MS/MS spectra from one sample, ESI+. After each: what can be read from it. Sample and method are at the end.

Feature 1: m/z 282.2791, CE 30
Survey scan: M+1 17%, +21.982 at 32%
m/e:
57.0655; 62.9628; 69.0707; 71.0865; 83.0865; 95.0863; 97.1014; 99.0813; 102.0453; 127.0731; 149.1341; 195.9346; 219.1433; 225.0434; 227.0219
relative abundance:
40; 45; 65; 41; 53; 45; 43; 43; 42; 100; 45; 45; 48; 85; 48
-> Best ion formula, uncertain: C18H36NO+. RT = 52.5 min

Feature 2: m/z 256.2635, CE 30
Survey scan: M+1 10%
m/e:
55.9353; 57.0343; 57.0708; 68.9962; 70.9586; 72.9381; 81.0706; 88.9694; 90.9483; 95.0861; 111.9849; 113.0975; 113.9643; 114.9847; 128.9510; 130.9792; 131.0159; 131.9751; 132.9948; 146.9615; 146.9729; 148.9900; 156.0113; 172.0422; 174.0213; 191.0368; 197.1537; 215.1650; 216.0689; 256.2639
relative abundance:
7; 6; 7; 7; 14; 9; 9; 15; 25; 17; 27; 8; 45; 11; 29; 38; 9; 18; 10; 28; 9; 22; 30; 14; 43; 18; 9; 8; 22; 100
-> Best ion formula, uncertain: C16H34NO+. The call may need more than this one scan. Much of the strong signal is not assigned to this ion. RT = 52.9 min

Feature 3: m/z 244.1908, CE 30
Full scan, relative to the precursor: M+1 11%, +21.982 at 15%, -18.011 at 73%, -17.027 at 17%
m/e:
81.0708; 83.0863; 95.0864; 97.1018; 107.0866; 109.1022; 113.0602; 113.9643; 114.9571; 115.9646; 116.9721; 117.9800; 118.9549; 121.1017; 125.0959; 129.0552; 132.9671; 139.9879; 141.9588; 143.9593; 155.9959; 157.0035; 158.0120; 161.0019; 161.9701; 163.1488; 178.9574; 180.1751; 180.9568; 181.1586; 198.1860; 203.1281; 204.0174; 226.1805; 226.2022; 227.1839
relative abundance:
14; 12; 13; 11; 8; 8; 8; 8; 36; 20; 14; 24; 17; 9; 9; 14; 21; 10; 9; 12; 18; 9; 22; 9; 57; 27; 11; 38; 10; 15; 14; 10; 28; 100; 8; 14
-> Neutral losses: H2O to 226.1805, CH2O2 to 198.1860, CH2O2 + H2O to 180.1751. C13H26NO3+; most likely C13H25NO3 as [M+H]+. No structure assigned. Much of the strong signal is not assigned to this ion. RT = 53.4 min

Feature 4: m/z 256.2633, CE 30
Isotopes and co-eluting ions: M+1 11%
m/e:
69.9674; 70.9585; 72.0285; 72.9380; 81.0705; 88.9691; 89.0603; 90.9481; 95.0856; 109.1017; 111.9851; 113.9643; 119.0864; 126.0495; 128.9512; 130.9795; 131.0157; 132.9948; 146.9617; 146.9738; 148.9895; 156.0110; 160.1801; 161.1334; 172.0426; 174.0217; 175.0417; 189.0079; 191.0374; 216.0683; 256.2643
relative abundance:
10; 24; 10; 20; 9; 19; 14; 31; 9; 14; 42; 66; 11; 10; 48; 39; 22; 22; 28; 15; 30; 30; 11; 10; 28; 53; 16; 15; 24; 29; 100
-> Best ion formula, uncertain: C16H34NO+. The call may need more than this one scan. Much of the strong signal is not assigned to this ion. RT = 53.8 min

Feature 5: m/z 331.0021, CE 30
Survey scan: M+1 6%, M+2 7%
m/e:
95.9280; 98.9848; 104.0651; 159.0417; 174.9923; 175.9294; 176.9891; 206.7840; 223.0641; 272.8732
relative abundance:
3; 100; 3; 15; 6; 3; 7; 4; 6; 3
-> Reads as inorganic or metal-containing ion. This scan alone may not settle the call. Confidence 0.78. RT = 54.0 min

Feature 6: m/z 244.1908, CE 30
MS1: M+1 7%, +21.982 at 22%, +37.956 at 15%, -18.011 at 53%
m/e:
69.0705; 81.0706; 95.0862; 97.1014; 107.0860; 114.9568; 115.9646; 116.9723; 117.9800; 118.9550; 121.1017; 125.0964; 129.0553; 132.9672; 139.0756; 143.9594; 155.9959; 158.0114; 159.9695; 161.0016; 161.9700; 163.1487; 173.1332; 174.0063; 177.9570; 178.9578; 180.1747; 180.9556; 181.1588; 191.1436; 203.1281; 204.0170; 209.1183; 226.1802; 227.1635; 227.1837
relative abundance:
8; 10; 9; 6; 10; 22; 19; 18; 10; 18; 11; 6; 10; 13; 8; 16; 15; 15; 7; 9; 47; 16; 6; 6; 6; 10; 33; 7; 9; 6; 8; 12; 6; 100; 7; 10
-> Neutral losses: H2O to 226.1802, CH2O2 + H2O to 180.1747. Tentatively N-Undecanoylglycine, CCCCCCCCCCC(=O)NCC(=O)O or a related isomer (C13H25NO3, [M+H]+). Much of the strong signal is not assigned to this ion. RT = 54.1 min

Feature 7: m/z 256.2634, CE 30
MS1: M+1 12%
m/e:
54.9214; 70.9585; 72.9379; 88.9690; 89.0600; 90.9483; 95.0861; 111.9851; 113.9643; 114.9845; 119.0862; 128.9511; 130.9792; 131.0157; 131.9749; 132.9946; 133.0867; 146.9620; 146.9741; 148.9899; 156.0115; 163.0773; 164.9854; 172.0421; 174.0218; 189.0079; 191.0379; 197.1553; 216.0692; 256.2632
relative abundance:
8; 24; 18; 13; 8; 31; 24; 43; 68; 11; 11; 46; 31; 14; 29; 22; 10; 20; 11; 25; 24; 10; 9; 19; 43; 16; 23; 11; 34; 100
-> Best ion formula, uncertain: C16H34NO+. The call may need more than this one scan. Much of the strong signal is not assigned to this ion. RT = 54.5 min

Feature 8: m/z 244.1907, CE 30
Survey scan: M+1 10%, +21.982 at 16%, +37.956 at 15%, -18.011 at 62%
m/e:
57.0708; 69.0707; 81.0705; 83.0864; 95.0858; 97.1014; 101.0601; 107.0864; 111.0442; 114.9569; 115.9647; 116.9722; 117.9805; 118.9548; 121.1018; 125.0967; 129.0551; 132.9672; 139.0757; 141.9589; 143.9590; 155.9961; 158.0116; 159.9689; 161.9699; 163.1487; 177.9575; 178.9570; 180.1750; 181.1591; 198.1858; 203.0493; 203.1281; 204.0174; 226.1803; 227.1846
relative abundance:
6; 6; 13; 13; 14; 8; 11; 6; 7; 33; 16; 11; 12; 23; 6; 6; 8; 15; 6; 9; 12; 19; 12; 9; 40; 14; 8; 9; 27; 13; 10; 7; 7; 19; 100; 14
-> Neutral losses: H2O to 226.1803, CH2O2 + H2O to 180.1750. Assigned ions: 226.1803 C13H24NO2+, 180.1750 C12H22N+. C13H26NO3+; most likely C13H25NO3 as [M+H]+. No structure assigned. Much of the strong signal is not assigned to this ion. RT = 54.9 min

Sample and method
Study organism: Reticulitermes speratus
Mass spectrometer: Q Exactive
Sample: organism: Reticulitermes speratus; sex: male; isolate: PKMC_MT552; tissue: Primary king midgut content
